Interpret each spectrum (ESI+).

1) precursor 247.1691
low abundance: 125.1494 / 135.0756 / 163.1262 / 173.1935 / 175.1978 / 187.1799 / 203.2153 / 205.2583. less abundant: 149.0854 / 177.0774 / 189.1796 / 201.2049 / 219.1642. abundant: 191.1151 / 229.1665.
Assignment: Ion formula C16H23O2+; adduct and structure open. This scan alone may not settle the call. Much of the strong signal is not assigned to this ion. Elutes at 471 s.

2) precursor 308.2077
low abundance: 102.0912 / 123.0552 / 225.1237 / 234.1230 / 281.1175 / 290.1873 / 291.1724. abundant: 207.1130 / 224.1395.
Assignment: No formula scored well. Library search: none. Elutes at 471 s.

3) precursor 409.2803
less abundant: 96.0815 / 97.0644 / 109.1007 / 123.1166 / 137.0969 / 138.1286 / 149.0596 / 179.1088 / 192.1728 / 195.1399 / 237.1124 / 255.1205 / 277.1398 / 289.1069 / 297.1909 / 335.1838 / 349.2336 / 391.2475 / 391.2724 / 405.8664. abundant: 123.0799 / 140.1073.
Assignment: Ranked ion formulas (unconfirmed): C21H37N4O4+ 0.70. The first would be C21H36N4O4 as [M+H]+. If C21H37N4O4+: main product ions: 391.2724 C21H35N4O3+, 297.1909 C14H25N4O3+, 237.1124 C13H17O4+, 149.0596 C9H9O2+, 140.1073 C8H14NO+, 138.1286 C9H16N+, 137.0969 C9H13O+, 123.1166 C9H15+, 123.0799 C8H11O+, 109.1007 C8H13+, 97.0644 C6H9O+, 96.0815 C6H10N+. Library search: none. Elutes at 474 s.

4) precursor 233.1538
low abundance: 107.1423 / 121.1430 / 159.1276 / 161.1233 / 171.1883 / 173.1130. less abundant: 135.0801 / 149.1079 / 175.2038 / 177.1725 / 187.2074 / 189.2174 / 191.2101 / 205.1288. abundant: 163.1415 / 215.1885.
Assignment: Ion formula C15H21O2+; adduct and structure open. This scan alone may not settle the call. Much of the strong signal is not assigned to this ion. Elutes at 480 s.

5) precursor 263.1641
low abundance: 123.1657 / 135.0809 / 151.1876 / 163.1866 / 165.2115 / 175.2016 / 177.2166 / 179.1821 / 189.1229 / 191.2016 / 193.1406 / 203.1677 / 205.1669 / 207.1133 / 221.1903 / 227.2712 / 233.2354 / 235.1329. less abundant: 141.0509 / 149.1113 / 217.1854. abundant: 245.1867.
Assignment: Ion formula C16H23O3+; adduct and structure open. This scan alone may not settle the call. Much of the strong signal is not assigned to this ion. Elutes at 486 s.

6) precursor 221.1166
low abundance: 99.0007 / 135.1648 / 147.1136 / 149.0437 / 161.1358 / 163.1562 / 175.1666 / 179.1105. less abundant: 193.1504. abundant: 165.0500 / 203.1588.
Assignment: Ion formula C13H17O3+; adduct and structure open. This scan alone may not settle the call. Much of the strong signal is not assigned to this ion. Elutes at 495 s.

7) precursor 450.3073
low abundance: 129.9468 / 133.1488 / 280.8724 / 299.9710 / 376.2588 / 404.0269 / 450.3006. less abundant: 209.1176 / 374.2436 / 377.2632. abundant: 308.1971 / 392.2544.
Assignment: No formula scored well. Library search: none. Elutes at 506 s.

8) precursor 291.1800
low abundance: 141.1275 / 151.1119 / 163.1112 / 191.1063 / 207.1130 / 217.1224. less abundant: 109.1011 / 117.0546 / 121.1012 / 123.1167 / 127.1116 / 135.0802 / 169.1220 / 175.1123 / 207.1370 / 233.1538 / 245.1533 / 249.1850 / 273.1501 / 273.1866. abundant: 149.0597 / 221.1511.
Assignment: By mass alone: 123.1167 C9H15+, 117.0546 C5H9O3+, 109.1011 C8H13+. No formula scored well. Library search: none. Elutes at 513 s.

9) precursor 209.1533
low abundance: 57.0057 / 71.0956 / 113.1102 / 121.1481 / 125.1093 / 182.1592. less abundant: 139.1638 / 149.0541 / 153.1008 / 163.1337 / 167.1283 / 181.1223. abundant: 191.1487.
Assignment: Ion formula C13H21O2+; adduct and structure open. This scan alone may not settle the call. Much of the strong signal is not assigned to this ion. Elutes at 515 s.

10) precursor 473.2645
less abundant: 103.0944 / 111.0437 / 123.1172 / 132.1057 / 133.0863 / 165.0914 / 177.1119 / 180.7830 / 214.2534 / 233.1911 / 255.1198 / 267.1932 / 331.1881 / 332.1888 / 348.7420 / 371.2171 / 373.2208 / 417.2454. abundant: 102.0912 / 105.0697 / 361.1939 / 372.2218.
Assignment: By mass alone: 133.0863 C6H13O3+, 123.1172 C9H15+, 105.0697 C8H9+. Commonly read as 133.0863 (polyethylene glycol unit), though other structures fit. No formula scored well. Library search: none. Elutes at 526 s.

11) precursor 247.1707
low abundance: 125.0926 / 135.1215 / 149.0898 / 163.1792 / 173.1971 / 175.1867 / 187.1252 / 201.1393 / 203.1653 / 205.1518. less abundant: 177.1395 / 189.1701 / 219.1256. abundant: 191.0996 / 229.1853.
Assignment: Ion formula C16H23O2+; adduct and structure open. This scan alone may not settle the call. Much of the strong signal is not assigned to this ion. Elutes at 533 s.

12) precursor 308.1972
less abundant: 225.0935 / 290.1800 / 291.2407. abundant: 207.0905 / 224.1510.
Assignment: Ion formula C16H26N3O3+; adduct and structure open. This scan alone may not settle the call. Elutes at 535 s.

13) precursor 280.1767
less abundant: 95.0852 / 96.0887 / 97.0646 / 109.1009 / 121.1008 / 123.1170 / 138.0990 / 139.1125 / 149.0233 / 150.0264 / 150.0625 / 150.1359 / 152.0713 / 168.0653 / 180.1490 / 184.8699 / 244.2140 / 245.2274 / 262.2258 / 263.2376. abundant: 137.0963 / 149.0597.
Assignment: By mass alone: 123.1170 C9H15+, 121.1008 C9H13+, 109.1009 C8H13+, 95.0852 C7H11+. No formula scored well. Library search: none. Elutes at 535 s.

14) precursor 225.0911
low abundance: 105.0334 [C7H5O+]. less abundant: 165.0700 [C13H9+]. abundant: 197.0963 [C14H13O+] / 225.0912 [C15H13O2+ (precursor)].
Assignment: [M+H-H2O]+ of C15H14O3; best candidate, uncertain: methyl 2-hydroxy-2,2-diphenylacetate, COC(=O)C(O)(c1ccccc1)c1ccccc1. Elutes at 539 s.
Candidates for C15H14O3 [M+H-H2O]+, with the chance of each: methyl 2-hydroxy-2,2-diphenylacetate, COC(=O)C(O)(c1ccccc1)c1ccccc1 0.69 | something else 0.31

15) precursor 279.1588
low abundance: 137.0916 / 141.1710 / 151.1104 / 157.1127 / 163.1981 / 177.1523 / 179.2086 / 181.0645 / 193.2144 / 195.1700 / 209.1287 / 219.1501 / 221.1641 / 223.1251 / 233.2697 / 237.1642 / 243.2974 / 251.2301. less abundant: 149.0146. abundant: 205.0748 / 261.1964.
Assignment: Ion formula C16H23O4+; adduct and structure open. This scan alone may not settle the call. Much of the strong signal is not assigned to this ion. Elutes at 540 s.

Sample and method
Organism or sample type: Homo sapiens
Instrument: LTQ Orbitrap Velos
Study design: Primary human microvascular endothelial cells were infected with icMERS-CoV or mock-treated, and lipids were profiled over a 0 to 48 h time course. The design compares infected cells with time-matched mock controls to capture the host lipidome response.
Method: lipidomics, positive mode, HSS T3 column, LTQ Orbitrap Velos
Extract: MPLEx chloroform phase (lipids)
Treatment: mock infection
Time: 48 h
Material: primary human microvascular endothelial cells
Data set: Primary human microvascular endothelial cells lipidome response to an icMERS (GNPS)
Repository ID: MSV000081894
